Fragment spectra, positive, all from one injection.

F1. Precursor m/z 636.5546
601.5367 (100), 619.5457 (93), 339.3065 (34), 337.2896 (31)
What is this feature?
Tentative composition C39H74NO5+. Much of the strong signal is not assigned to this ion. It comes off at 22.3 min.

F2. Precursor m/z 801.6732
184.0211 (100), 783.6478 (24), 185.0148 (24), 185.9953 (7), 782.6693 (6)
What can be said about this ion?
Tentative composition C46H92N2O6P+. The selected precursor is its M+2 isotope peak. It comes off at 22.4 min.

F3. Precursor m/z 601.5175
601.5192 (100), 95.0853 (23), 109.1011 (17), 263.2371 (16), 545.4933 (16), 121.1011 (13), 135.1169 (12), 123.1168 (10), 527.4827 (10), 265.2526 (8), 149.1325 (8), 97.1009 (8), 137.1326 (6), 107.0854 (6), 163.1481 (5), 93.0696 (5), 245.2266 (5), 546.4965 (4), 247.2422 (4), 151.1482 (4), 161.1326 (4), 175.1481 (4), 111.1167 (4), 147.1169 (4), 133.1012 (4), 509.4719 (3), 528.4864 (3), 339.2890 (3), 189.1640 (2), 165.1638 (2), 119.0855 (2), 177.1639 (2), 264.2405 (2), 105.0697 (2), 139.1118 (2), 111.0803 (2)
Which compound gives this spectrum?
Tentative composition C39H69O4+. It comes off at 22.3 min.
Annotated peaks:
- 93.0696 C7H9+
- 95.0853 C7H11+
- 97.1009 C7H13+
- 105.0697 C8H9+
- 107.0854 C8H11+
- 109.1011 C8H13+
- 111.0803 C7H11O+
- 111.1167 C8H15+
- 119.0855 C9H11+
- 121.1011 C9H13+
- 123.1168 C9H15+
- 133.1012 C10H13+
- 135.1169 C10H15+
- 137.1326 C10H17+
- 139.1118 C9H15O+
- 147.1169 C11H15+
- 149.1325 C11H17+
- 151.1482 C11H19+
- 161.1326 C12H17+
- 163.1481 C12H19+
- 165.1638 C12H21+
- 175.1481 C13H19+
- 177.1639 C13H21+
- 189.1640 C14H21+
- 245.2266 C18H29+
- 247.2422 C18H31+
- 263.2371 C18H31O+
- 265.2526 C18H33O+
- 339.2890 C21H39O3+
- 509.4719 C36H61O+ (loss of C3H8O3)
- 527.4827 C36H63O2+ (loss of C3H6O2)
- 545.4933 C36H65O3+ (loss of C3H4O)
- 601.5192 C39H69O4+ (precursor)

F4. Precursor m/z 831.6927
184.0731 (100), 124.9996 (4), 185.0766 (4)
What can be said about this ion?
C47H96N2O7P+; most likely C47H95N2O7P as [M+H]+. No structure assigned. It comes off at 22.4 min.
Annotated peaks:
- 124.9996 C2H6O4P+
- 184.0731 C5H15NO4P+

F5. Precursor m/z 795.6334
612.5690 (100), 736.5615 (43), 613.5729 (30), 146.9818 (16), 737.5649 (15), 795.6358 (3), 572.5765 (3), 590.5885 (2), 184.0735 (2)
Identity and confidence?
C44H89N2NaO6P+; most likely C44H89N2O6P as [M+Na]+. No structure assigned. Class: Sphingolipids. It comes off at 22.5 min.
Annotated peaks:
- 146.9818 C2H5NaO4P+
- 736.5615 C41H80NNaO6P+ (loss of C3H9N)
- 795.6358 C44H89N2NaO6P+ (precursor)

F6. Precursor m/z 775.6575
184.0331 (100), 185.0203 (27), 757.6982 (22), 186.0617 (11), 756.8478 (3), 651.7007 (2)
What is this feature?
Tentative composition C44H90N2O6P+. The selected precursor is its M+2 isotope peak. It comes off at 22.5 min.

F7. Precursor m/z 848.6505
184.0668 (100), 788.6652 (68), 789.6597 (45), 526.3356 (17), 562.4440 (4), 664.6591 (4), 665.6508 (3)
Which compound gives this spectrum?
Tentative composition C50H91NO7P+. A better scan would help confirm this. Much of the strong signal is not assigned to this ion. It comes off at 22.5 min.

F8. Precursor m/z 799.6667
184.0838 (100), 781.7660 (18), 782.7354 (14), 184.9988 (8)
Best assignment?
C46H92N2O6P+; most likely C46H91N2O6P as [M+H]+. No structure assigned. A better scan would help confirm this. It comes off at 22.4 min.
Annotated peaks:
- 184.0838 C8H12N2O3+•
- 184.9988 C7H6O4P+

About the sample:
Species: Homo sapiens
Preparation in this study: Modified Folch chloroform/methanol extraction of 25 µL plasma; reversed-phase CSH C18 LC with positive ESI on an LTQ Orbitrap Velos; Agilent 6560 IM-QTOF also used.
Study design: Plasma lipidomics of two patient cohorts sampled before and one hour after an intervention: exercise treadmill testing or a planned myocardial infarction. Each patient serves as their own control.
Extract: modified Folch chloroform/methanol
Material: plasma
Method: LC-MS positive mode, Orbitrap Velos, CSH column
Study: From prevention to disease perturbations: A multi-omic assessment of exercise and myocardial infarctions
